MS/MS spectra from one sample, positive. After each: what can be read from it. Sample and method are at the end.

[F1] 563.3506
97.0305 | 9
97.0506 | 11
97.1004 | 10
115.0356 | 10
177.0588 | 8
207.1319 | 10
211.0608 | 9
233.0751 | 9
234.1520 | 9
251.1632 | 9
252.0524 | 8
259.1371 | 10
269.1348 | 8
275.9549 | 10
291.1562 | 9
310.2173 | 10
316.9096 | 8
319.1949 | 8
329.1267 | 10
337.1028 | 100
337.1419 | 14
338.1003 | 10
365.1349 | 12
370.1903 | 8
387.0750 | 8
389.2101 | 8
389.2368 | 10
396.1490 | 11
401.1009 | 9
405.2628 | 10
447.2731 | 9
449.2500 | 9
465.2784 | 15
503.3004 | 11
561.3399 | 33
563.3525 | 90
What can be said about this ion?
Small ions: 97.1004 C7H13+, 97.0506 C3H5N4+. No formula scored well. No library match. tR 324 s.

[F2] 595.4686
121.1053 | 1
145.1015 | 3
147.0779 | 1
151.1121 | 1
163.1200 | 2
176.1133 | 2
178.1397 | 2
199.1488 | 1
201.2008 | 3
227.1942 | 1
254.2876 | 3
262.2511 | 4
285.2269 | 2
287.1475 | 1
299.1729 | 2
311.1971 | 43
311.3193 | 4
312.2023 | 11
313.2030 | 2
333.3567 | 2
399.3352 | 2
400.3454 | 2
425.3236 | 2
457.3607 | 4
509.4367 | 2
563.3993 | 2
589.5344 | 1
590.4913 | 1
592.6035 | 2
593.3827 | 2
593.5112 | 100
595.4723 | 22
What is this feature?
Ion formula probably C39H63O4+. This ion alone may not settle the call. Much of the strong signal is not assigned to this ion. tR 716 s.

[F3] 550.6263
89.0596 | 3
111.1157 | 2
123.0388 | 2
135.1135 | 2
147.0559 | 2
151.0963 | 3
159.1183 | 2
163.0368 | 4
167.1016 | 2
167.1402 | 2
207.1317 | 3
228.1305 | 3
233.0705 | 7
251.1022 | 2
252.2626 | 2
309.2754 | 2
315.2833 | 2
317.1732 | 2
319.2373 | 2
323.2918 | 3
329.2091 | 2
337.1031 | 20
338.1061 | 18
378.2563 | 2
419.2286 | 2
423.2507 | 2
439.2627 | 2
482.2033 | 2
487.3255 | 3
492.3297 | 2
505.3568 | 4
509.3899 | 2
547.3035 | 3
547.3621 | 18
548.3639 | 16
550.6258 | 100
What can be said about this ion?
Ion formula probably C38H80N+. tR 505 s.

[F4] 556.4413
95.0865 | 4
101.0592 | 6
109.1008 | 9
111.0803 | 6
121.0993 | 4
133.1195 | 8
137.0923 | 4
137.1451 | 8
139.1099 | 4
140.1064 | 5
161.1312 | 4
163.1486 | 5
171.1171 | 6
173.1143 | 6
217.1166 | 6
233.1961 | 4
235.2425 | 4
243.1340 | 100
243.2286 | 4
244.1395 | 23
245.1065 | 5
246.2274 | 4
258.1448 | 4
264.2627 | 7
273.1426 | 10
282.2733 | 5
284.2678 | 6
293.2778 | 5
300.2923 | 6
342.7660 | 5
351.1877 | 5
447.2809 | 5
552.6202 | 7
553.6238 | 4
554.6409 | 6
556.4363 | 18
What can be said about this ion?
Small ions: 171.1171 C13H15+, 111.0803 C7H11O+, 109.1008 C8H13+. No formula scored well. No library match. tR 697 s.

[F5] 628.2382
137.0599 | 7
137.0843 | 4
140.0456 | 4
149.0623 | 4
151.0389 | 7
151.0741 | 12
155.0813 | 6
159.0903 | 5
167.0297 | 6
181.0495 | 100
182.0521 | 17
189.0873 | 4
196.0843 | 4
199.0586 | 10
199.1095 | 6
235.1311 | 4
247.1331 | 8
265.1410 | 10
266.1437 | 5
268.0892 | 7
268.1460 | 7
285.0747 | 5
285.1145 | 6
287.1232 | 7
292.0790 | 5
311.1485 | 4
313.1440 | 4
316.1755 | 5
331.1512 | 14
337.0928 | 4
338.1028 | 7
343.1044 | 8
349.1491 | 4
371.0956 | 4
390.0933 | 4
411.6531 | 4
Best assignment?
Small ions: 155.0813 C7H11N2O2+, 137.0599 C8H9O2+. No formula scored well. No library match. tR 246 s.

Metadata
Species: Homo sapiens
MS platform: maXis
Study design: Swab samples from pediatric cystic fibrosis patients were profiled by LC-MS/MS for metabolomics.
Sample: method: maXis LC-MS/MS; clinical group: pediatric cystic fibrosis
Dataset: Pediatric CF samples
Tags: Cystic fibrosis, pediatric
Repository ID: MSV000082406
